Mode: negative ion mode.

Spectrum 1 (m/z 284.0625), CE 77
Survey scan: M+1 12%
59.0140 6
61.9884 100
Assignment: Ranked ion formulas (unconfirmed): C8H14NO10-, score 0.81. Low-mass fragments fit 59.0140 C2H3O2-. Retention 275 s.

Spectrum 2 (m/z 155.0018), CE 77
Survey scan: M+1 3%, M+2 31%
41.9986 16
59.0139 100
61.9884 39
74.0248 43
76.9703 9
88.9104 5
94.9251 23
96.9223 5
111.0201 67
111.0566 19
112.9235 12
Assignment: Best ion formula, uncertain: C3H7O5S-. This scan alone may not settle the call. Some main peaks are unassigned, so the spectrum may be mixed. Retention 276 s.

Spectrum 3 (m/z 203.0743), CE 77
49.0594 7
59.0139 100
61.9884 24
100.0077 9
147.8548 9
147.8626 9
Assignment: Ranked ion formulas (unconfirmed): C9H15O3S-, score 0.08. Low-mass fragments fit 59.0139 C2H3O2-. The spectrum may be mixed. Retention 276 s.

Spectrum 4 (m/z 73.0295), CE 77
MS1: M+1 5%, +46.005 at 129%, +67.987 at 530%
40.9808 1
42.9097 1
44.9981 5 CHO2- loss of C2H4
60.0667 1
73.0295 100 C3H5O2- precursor
Assignment: Composition C3H5O2-; not identified further. (p = 0.98). Retention 276 s.
Candidates for C3H6O2 [M-H]-, with the chance of each: propionate, CCC(=O)O, p=0.28; none of these, p=0.72

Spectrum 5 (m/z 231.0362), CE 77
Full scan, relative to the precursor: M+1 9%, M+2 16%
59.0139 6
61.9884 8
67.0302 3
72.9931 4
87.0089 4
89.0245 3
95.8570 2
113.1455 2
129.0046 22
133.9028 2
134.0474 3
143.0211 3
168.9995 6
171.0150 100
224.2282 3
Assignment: Precursor loses C2H4O2 to 171.0150. Retention 277 s.

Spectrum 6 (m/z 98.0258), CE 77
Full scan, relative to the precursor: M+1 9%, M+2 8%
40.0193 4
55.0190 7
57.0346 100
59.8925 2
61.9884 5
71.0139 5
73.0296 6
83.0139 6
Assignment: Low-mass fragments fit 83.0139 C4H3O2-, 71.0139 C3H3O2-, 55.0190 C3H3O-. Retention 277 s.

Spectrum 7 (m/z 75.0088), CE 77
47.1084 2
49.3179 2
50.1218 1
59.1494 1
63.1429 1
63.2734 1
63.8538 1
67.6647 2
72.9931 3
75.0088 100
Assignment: Composition C2H3O3-; not identified further. This scan alone may not settle the call. Retention 277 s.

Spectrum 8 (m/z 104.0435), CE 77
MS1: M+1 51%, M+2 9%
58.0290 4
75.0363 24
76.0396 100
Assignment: Composition C4H7O3-; not identified further. The selected precursor is its M+1 isotope peak. Retention 278 s.

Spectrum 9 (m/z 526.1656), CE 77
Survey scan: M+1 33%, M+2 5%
61.9883 4
71.9914 10 C2H2NS-
73.0408 2
74.0070 100 C2H4NS-
90.0020 2
114.0673 5 C4H8N3O-
117.0347 7 C8H5O-
117.9969 9 C3H4NO2S-
127.0878 26 C6H11N2O-
158.0611 30 C10H8NO-
168.1144 6 C8H14N3O-
174.0561 6 C10H8NO2-
192.0489 68 C10H10NOS-
208.0436 3
229.1347 2
232.1093 5 C12H14N3O2-
236.0388 21 C11H10NO3S-
245.1296 8 C14H17N2O2-
255.1143 6 C15H15N2O2-
286.1565 4
289.1197 3
Assignment: C26H28N3O7S-; most likely C26H29N3O7S as [M-H]-. No structure assigned. (p = 0.76). Retention 280 s.

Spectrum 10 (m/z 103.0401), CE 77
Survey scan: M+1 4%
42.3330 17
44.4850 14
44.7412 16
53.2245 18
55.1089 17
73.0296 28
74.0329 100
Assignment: Composition C4H7O3-; not identified further. This scan alone may not settle the call. Some main peaks are unassigned, so the spectrum may be mixed. Retention 280 s.

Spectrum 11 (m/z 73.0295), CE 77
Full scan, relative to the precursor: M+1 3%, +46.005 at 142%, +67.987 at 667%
44.9983 5 CHO2- loss of C2H4
65.3189 1
67.9036 1
73.0296 100 C3H5O2- precursor
Assignment: Composition C3H5O2-; not identified further. This scan alone may not settle the call. (p = 0.98). Retention 281 s.
Candidates, with the chance of each: propionate, CCC(=O)O as [M-H]-, p=0.10; Hydroxyacetone, CC(=O)CO as [M-H]-, p=0.05; Glycerol, OCC(O)CO as [M-H-H2O]-, p=0.03; Methyl acetate, COC(C)=O as [M-H]-, p=0.03; none of these, p=0.79

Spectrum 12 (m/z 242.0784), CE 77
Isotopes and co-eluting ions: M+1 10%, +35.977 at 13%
61.9885 4
81.0460 4 C4H5N2-
96.0458 2
109.0408 19 C5H5N2O-
110.0248 10 C5H4NO2-
111.0201 7 C4H3N2O2-
122.0246 2
140.0356 9 C6H6NO3-
153.0307 100 C6H5N2O3- loss of C3H7NO2
183.0411 12 C7H7N2O4- loss of C2H5NO
Assignment: [M-H]- of C9H13N3O5; best candidate, uncertain: NCC1OC(c2c[nH]c(=O)[nH]c2=O)C(O)C1O. (p = 0.59). Retention 285 s.
Candidates for C9H13N3O5 [M-H]-, with the chance of each: NCC1OC(c2c[nH]c(=O)[nH]c2=O)C(O)C1O, p=0.59; O=c1[nH]cc(C2NC(CO)C(O)C2O)c(=O)[nH]1, p=0.08; CC(=O)NCC(O)C(O)c1cc(=O)[nH][nH]c1=O, p=0.03; none of these, p=0.30

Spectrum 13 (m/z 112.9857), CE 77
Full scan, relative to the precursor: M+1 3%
40.0193 3
41.0033 10
68.9958 100 CF3- loss of CO2
84.9932 2
112.9860 12 C2F3O2- precursor
Assignment: Likely Trifluoroacetic acid, O=C(O)C(F)(F)F (C2HF3O2, [M-H]-). Class: Carboxylic acids and derivatives. (p = 0.82). Retention 285 s.
Candidates for C2HF3O2 [M-H]-, with the chance of each: Trifluoroacetic acid, O=C(O)C(F)(F)F, p=0.82; none of these, p=0.18

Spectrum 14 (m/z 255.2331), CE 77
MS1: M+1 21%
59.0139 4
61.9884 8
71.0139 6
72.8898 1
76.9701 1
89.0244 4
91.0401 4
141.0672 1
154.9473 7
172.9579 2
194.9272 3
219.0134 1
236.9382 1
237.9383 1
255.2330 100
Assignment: Best ion formula, uncertain: C16H31O2-. Retention 286 s.

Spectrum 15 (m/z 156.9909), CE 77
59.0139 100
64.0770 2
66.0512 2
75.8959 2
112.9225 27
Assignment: Precursor loses H3PO4 to 59.0139. Low-mass fragments fit 59.0139 C2H3O2-. The spectrum may be mixed. Retention 286 s.

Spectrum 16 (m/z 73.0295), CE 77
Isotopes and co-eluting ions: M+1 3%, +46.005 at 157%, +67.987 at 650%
44.9982 4 CHO2- loss of C2H4
52.0622 1
65.9797 1
73.0295 100 C3H5O2- precursor
Assignment: Composition C3H5O2-; not identified further. (p = 1.00). Retention 286 s.
Candidates for C3H6O2 [M-H]-, with the chance of each: propionate, CCC(=O)O, p=0.28; none of these, p=0.72

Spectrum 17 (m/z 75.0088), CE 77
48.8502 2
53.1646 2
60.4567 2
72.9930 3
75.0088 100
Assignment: Composition C2H3O3-; not identified further. This scan alone may not settle the call. Retention 287 s.

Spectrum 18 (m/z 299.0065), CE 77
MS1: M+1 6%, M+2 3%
59.0139 100 C2H3O2-
61.9884 5
151.0235 4
174.9923 26 C2H7O7S-
195.1945 3
201.0256 5
205.7652 4
217.0032 97 C4H9O8S- loss of C2HF3
291.9591 4
Assignment: Best ion formula, uncertain: C6H10F3O8S-. Another ion of the same compound would help confirm this. (p = 0.73). Retention 288 s.

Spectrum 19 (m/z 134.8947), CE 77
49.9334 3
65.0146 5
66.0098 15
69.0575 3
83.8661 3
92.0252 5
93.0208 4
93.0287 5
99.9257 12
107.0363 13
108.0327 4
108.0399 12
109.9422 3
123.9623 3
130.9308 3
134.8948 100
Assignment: No annotation. The spectrum may be mixed. Retention 290 s.

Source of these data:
Species: Mus musculus
MS platform: Thermo orbitrap exploris 240
Genotype: control (empty vector)
Treatment: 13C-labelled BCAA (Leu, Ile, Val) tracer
Time: 24 h
Material: differentiated brown adipocytes
This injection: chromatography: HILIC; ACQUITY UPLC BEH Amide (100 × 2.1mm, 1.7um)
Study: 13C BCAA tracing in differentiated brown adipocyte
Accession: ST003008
